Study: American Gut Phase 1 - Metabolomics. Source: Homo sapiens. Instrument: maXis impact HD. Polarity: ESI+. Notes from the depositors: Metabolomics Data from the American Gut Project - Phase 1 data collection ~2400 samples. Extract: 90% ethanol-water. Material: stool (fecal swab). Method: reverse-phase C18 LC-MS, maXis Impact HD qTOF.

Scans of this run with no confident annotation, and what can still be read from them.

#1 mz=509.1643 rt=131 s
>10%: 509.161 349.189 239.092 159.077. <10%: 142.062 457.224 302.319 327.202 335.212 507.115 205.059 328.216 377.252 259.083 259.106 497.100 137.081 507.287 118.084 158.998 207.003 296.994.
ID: Fragments with one fitting formula: 142.062 C5H8N3O2+, 137.081 C5H13O4+.

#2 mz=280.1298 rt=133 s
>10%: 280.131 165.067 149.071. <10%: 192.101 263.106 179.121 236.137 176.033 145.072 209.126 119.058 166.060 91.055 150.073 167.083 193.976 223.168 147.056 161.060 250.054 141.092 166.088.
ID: Tentatively Gly-Gly-Phe, NCC(=O)NCC(=O)NC(Cc1ccccc1)C(=O)O or a related isomer (C13H17N3O4, [M+H]+). Likely class: Carboxylic acids and derivatives. A better scan would help confirm this. (p = 0.69).
Possible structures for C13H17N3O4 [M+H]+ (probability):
- Gly-Gly-Phe, NCC(=O)NCC(=O)NC(Cc1ccccc1)C(=O)O, p=0.69
- other, p=0.31

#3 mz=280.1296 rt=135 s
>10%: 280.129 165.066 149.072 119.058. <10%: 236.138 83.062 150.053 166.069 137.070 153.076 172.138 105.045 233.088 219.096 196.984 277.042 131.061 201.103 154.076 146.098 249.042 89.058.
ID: Best ion formula, uncertain: C13H18N3O4+. (p = 0.59)

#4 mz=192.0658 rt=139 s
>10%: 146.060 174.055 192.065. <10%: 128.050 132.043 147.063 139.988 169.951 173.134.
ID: Losses from the precursor: H2O to 174.055, CH2O2 to 146.060. Likely (2-oxo-2,3-dihydro-1H-indol-3-yl)acetic acid, O=C(O)CC1C(O)=Nc2ccccc21 (C10H9NO3, [M+H]+). Likely class: Indoles and derivatives. A better scan would help confirm this. (p = 0.82).
Possible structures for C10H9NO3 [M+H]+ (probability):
- (2-oxo-2,3-dihydro-1H-indol-3-yl)acetic acid, O=C(O)CC1C(O)=Nc2ccccc21, p=0.82
- other, p=0.18

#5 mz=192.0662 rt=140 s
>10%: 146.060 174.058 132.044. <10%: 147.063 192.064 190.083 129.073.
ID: Losses from the precursor: CH2O2 to 146.060. Tentatively (2-oxo-2,3-dihydro-1H-indol-3-yl)acetic acid, O=C(O)CC1C(O)=Nc2ccccc21 (C10H9NO3, [M+H]+). A better scan would help confirm this. (p = 0.61).
Possible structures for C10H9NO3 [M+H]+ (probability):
- (2-oxo-2,3-dihydro-1H-indol-3-yl)acetic acid, O=C(O)CC1C(O)=Nc2ccccc21, p=0.61
- other, p=0.39

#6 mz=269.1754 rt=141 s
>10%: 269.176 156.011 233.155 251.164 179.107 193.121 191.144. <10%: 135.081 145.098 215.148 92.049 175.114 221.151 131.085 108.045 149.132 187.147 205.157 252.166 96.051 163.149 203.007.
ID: Losses from the precursor: H2O to 251.164, 2 H2O to 233.155. Ion formula C15H25O4+; adduct and structure open.

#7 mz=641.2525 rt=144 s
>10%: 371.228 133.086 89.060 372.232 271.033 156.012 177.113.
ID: Fragments with one fitting formula: 133.086 C6H13O3+, 89.060 C4H9O2+.

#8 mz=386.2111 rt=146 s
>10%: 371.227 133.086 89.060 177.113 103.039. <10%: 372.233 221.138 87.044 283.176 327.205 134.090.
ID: Probably not a sample metabolite as such: magnesium adduct ion, MgC13H34N2O9+. (p = 0.74)

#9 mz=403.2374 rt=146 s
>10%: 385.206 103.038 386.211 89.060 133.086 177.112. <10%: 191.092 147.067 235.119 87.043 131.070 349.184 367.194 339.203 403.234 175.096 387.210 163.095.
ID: Probably not a sample metabolite as such: magnesium adduct ion, MgC14H36N4O6Na+. (p = 0.73)

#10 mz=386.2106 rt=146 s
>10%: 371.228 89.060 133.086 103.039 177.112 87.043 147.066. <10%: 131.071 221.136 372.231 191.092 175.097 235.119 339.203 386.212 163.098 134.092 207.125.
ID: Probably not a sample metabolite as such: magnesium adduct ion, MgC13H34N2O9+. (p = 0.74)

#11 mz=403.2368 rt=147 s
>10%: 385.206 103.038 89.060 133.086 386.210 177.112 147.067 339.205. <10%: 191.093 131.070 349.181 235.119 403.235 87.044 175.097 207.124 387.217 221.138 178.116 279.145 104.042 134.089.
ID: Probably not a sample metabolite as such: magnesium adduct ion, MgC14H36N4O6Na+. (p = 0.73)

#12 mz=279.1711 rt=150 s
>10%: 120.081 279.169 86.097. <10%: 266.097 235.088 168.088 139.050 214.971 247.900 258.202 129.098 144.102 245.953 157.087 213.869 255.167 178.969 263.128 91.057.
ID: C15H23N2O3+; most likely C15H22N2O3 as [M+H]+. No structure assigned. A better scan would help confirm this. (p = 0.85)

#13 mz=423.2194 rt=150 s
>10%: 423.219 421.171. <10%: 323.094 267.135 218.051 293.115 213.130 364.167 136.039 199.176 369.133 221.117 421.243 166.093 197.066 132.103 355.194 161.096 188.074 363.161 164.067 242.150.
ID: Unassigned.

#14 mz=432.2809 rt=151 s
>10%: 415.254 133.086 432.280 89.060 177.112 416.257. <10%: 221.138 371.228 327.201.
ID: Losses from the precursor: NH3 to 415.254. Likely Nonaethylene glycol, OCCOCCOCCOCCOCCOCCOCCOCCOCCO (C18H38O10, [M+NH4]+). Likely class: Organooxygen compounds. (p = 0.87).
Possible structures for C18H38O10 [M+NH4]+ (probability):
- Nonaethylene glycol, OCCOCCOCCOCCOCCOCCOCCOCCOCCO, p=0.87
- other, p=0.13

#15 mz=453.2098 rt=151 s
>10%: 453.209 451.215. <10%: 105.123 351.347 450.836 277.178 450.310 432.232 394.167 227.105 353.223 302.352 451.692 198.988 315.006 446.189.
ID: Ion formula C18H38KO10+; adduct and structure open. This ion alone may not settle the call.
